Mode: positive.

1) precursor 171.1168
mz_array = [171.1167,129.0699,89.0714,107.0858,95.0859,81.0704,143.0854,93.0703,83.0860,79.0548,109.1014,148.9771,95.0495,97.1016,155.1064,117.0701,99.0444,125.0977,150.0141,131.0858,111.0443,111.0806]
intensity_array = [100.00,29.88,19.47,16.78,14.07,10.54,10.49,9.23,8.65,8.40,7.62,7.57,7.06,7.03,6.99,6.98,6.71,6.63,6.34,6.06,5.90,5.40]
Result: Ion formula probably C13H15+. Elutes at 3.5 min.

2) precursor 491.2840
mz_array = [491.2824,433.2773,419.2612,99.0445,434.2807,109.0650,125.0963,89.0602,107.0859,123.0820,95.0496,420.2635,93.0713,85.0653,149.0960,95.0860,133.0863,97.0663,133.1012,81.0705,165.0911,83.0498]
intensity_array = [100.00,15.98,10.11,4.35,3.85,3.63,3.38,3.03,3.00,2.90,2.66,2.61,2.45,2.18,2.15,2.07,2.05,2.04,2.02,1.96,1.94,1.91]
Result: Likely formula C22H44O10 ([M+Na]+, ion C22H44NaO10+). Another ion of the same compound would help confirm this. Elutes at 3.5 min.
Fragment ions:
  491.2824: C22H44NaO10+ precursor
  433.2773: C20H42NaO8+ loss of C2H2O2
  419.2612: C19H40NaO8+ loss of C3H4O2
  165.0911: C10H13O2+
  149.0960: C10H13O+
  133.1012: C10H13+
  133.0863: C6H13O3+
  109.0650: C7H9O+
  107.0859: C8H11+
  99.0445: C5H7O2+
  95.0860: C7H11+
  95.0496: C6H7O+
  89.0602: C4H9O2+
  85.0653: C5H9O+
  83.0498: C5H7O+
  81.0705: C6H9+

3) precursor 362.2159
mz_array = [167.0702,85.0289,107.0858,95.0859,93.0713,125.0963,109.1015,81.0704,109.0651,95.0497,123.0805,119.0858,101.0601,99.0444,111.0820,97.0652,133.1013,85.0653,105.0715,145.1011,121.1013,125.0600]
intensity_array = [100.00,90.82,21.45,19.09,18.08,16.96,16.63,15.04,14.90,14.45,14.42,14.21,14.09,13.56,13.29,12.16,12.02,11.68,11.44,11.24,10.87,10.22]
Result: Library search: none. Tentative formulas, best first: C17H32NO7+ 0.15. By mass alone: 145.1011 C11H13+, 133.1013 C10H13+, 125.0600 C7H9O2+, 121.1013 C9H13+, 119.0858 C9H11+, 109.1015 C8H13+, 109.0651 C7H9O+, 107.0858 C8H11+, 101.0601 C5H9O2+, 99.0444 C5H7O2+, 97.0652 C6H9O+, 95.0859 C7H11+, 95.0497 C6H7O+, 85.0653 C5H9O+, 85.0289 C4H5O2+, 81.0704 C6H9+. Elutes at 3.5 min.

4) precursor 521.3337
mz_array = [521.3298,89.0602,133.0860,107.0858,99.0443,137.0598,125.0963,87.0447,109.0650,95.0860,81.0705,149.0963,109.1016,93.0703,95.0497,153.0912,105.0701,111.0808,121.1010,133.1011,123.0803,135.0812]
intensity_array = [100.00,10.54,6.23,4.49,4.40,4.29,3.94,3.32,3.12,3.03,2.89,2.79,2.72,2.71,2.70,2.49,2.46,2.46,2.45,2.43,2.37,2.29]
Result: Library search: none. Tentative formulas, best first: C26H49O10+ 0.21. By mass alone: 149.0963 C10H13O+, 135.0812 C9H11O+, 133.1011 C10H13+, 133.0860 C6H13O3+, 121.1010 C9H13+, 111.0808 C7H11O+, 109.1016 C8H13+, 109.0650 C7H9O+, 107.0858 C8H11+, 105.0701 C8H9+, 99.0443 C5H7O2+, 95.0860 C7H11+, 95.0497 C6H7O+, 93.0703 C7H9+, 89.0602 C4H9O2+, 87.0447 C4H7O2+, 81.0705 C6H9+. Often a marker: 133.0860 (polyethylene glycol unit), 89.0602 (polyethylene glycol unit); isomers are possible. Elutes at 3.5 min.

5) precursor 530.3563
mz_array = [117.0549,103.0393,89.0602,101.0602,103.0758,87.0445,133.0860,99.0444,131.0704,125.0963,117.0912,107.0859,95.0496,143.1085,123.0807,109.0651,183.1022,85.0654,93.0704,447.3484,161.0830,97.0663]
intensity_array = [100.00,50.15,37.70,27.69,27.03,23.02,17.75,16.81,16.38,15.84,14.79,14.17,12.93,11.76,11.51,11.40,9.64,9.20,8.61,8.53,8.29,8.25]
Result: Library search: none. No confident formula. By mass alone: 133.0860 C6H13O3+, 131.0704 C6H11O3+, 117.0912 C6H13O2+, 117.0549 C5H9O3+, 109.0651 C7H9O+, 107.0859 C8H11+, 103.0758 C5H11O2+, 103.0393 C4H7O3+, 101.0602 C5H9O2+, 99.0444 C5H7O2+, 95.0496 C6H7O+, 93.0704 C7H9+, 89.0602 C4H9O2+, 87.0445 C4H7O2+, 85.0654 C5H9O+. Often a marker: 133.0860 (polyethylene glycol unit), 89.0602 (polyethylene glycol unit); isomers are possible. Elutes at 3.5 min.

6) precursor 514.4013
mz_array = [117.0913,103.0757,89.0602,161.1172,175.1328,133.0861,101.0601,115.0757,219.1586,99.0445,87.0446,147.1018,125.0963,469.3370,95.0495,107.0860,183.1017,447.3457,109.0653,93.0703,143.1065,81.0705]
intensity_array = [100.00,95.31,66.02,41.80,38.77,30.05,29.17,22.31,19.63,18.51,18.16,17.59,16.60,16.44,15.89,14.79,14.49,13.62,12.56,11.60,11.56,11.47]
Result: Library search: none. No confident formula. By mass alone: 161.1172 C8H17O3+, 147.1018 C7H15O3+, 133.0861 C6H13O3+, 117.0913 C6H13O2+, 115.0757 C6H11O2+, 109.0653 C7H9O+, 107.0860 C8H11+, 103.0757 C5H11O2+, 101.0601 C5H9O2+, 99.0445 C5H7O2+, 95.0495 C6H7O+, 93.0703 C7H9+, 89.0602 C4H9O2+, 87.0446 C4H7O2+, 81.0705 C6H9+. Often a marker: 133.0861 (polyethylene glycol unit), 89.0602 (polyethylene glycol unit); isomers are possible. Elutes at 3.6 min.

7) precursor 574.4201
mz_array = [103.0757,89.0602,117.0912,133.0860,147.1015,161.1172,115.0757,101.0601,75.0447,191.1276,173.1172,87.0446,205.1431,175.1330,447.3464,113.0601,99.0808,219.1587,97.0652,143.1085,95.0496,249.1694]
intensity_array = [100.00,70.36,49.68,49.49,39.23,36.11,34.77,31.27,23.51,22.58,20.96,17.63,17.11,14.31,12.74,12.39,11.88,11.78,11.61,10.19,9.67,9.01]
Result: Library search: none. No confident formula. By mass alone: 161.1172 C8H17O3+, 147.1015 C7H15O3+, 133.0860 C6H13O3+, 117.0912 C6H13O2+, 115.0757 C6H11O2+, 113.0601 C6H9O2+, 103.0757 C5H11O2+, 101.0601 C5H9O2+, 99.0808 C6H11O+, 97.0652 C6H9O+, 95.0496 C6H7O+, 89.0602 C4H9O2+, 87.0446 C4H7O2+, 75.0447 C3H7O2+. Often a marker: 133.0860 (polyethylene glycol unit), 89.0602 (polyethylene glycol unit); isomers are possible. Elutes at 3.6 min.

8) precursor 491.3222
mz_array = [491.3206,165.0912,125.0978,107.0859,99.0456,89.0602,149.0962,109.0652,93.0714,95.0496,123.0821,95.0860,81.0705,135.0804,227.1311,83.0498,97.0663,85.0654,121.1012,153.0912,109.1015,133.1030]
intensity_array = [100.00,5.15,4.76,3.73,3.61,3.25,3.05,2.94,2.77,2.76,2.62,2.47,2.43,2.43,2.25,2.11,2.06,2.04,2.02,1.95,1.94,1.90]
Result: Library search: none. No confident formula. By mass alone: 149.0962 C10H13O+, 135.0804 C9H11O+, 121.1012 C9H13+, 109.1015 C8H13+, 109.0652 C7H9O+, 107.0859 C8H11+, 95.0860 C7H11+, 95.0496 C6H7O+, 89.0602 C4H9O2+, 85.0654 C5H9O+, 83.0498 C5H7O+, 81.0705 C6H9+. Often a marker: 89.0602 (polyethylene glycol unit); isomers are possible. Elutes at 3.7 min.

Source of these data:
Listed for the study as a whole: Homo sapiens, environmental samples
Mass spectrometer: Orbitrap (Q-Exactive)
Preparation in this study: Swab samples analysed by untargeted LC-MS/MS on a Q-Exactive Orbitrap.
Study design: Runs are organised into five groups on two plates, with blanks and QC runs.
Sample metadata: material: swab
MassIVE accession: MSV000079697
